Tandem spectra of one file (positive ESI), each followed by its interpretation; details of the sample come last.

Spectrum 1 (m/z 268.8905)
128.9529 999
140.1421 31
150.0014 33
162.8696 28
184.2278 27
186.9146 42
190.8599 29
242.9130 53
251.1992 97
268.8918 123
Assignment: Reads as inorganic or metal-containing ion. (p = 0.80). It comes off at 114 s.

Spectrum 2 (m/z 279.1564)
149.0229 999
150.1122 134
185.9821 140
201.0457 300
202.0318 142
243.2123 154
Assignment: Ion formula probably C16H23O4+. Likely class: Benzene and substituted derivatives. (p = 0.62). It comes off at 7 s.
Chance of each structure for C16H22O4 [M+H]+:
Octyl hydrogen phthalate, CCCCCCCCOC(=O)c1ccccc1C(=O)O 0.15
not listed 0.85
Assigned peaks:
149.0229 C8H5O3+

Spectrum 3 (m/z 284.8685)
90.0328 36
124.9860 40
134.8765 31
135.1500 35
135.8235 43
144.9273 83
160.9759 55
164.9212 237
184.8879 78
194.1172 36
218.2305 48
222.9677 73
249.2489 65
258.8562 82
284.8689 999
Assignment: Reads as inorganic or metal-containing ion. (p = 0.65). It comes off at 72 s.

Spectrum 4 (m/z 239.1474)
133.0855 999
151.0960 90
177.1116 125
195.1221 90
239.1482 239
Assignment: Tentatively pentaethylene glycol, OCCOCCOCCOCCOCCO (C10H22O6, [M+H]+). Likely class: Organooxygen compounds. (p = 0.68). It comes off at 175 s.
Chance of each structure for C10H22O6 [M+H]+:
pentaethylene glycol, OCCOCCOCCOCCOCCO 0.68
not listed 0.32
Assigned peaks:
133.0855 C6H13O3+
151.0960 C6H15O4+ loss of C4H8O2
177.1116 C8H17O4+ loss of C2H6O2
195.1221 C8H19O5+ loss of C2H4O
239.1482 C10H23O6+ (precursor)

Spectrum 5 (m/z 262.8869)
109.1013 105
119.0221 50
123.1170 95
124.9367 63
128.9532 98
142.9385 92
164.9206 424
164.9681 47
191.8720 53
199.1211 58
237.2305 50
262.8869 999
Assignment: Reads as inorganic or metal-containing ion. (p = 0.80). It comes off at 25 s.

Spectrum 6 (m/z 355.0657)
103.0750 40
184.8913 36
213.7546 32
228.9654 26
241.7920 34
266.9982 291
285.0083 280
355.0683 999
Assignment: Reads as siloxane background ion. (p = 0.95). It comes off at 8 s.

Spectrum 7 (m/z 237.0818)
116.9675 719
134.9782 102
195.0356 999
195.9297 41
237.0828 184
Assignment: Reads as calcium adduct ion (CaC8H21O3S+). (p = 0.93). It comes off at 91 s.

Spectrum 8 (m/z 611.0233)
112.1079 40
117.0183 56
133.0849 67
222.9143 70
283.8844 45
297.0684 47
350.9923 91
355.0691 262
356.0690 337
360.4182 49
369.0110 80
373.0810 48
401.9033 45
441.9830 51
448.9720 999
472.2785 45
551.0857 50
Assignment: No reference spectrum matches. No confident formula. Losses from the precursor: C6H10O5 to 448.9720. Fragments with one fitting formula: 117.0183 C4H5O4+. It comes off at 165 s.

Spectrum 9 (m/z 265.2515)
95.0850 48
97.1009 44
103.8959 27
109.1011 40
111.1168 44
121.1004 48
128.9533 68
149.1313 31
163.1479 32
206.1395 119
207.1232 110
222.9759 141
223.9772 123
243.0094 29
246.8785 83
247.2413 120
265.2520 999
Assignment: Composition C18H33O+; not identified further. It comes off at 129 s.

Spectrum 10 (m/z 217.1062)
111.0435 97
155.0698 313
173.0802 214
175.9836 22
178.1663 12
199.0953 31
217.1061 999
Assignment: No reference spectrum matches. Formula candidates: C10H17O5+ 0.81. The first would be C10H16O5 as [M+H]+. Under C10H17O5+: fragment formulas: 199.0953 C10H15O4+, 173.0802 C8H13O4+, 155.0698 C8H11O3+, 111.0435 C6H7O2+. It comes off at 32 s.

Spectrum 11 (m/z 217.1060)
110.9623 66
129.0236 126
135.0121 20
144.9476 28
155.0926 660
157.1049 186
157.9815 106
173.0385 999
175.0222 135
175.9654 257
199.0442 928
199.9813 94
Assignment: Ion formula probably C10H17O5+. A better scan would help confirm this. Much of the strong signal is not assigned to this ion. It comes off at 94 s.

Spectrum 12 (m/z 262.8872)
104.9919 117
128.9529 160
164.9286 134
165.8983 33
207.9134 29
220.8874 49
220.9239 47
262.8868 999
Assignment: Reads as inorganic or metal-containing ion. (p = 0.80). It comes off at 82 s.

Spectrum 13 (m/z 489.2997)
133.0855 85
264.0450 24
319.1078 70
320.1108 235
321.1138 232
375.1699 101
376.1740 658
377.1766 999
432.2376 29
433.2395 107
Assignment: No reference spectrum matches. No confident formula. Losses from the precursor: C4H8 to 433.2395. Fragments with one fitting formula: 133.0855 C6H13O3+. It comes off at 192 s.

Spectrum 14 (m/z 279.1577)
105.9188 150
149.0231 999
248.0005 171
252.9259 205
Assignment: Ion C16H23O4+, likely [M+H]+ of C16H22O4; structure open. Likely class: Benzene and substituted derivatives. (p = 0.71). It comes off at 65 s.
Chance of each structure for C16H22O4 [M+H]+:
Diisobutyl phthalate, CC(C)COC(=O)c1ccccc1C(=O)OCC(C)C 0.27
Dibutyl phthalate, CCCCOC(=O)c1ccccc1C(=O)OCCCC 0.04
Octyl hydrogen phthalate, CCCCCCCCOC(=O)c1ccccc1C(=O)O 0.04
not listed 0.65
Assigned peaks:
149.0231 C8H5O3+

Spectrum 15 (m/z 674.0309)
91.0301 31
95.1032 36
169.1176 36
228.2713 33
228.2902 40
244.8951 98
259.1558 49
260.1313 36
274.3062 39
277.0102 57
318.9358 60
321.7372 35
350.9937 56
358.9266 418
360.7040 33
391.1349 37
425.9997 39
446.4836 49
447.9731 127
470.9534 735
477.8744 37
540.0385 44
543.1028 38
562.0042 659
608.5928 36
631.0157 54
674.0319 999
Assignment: Reads as inorganic or metal-containing ion. (p = 0.80). It comes off at 152 s.

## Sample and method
Organism: Homo sapiens
Mass spectrometer: LTQ Orbitrap Velos
This injection: treatment: MERS-CoV delta4b mutant infection; time: 7 hours; material: Calu-3 2B4 cells; method: lipidomics, positive mode
Title: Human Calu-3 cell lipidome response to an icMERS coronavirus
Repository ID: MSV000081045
